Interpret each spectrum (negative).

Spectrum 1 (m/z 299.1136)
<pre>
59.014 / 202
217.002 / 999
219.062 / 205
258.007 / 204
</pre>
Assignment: Tentative composition C14H19O7-. This ion alone may not settle the call. Much of the strong signal is not assigned to this ion. The spectrum may be mixed. Observed at 26.6 min. Energy setting: 30.

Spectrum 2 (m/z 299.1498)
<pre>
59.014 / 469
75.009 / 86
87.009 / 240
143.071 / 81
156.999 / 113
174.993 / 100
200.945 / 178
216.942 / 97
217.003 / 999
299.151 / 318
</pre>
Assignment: Tentative composition C15H23O6-. The spectrum may be mixed. Observed at 26.6 min. Energy setting: 30.

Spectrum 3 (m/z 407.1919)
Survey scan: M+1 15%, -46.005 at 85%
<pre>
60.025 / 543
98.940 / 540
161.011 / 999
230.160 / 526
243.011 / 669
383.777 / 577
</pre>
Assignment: Tentative composition C18H31O10-. This scan alone may not settle the call. Much of the strong signal is not assigned to this ion. Observed at 26.6 min. Energy setting: 30.

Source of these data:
Sample origin: Caenorhabditis elegans
Mass spectrometer: Thermo Orbitrap ID-X Tribrid
Run details: material: whole worms (day 1 adults); time: day 1 adult; genotype: wild type; method: negative mode lipidomics, C18; medium: NGM plates with OP50, 51 mM NaCl; chromatography: Reversed phase; Thermo Accucore Vanquish C18+ UHPLC (100 x 2.1mm, 1.5um)
Project: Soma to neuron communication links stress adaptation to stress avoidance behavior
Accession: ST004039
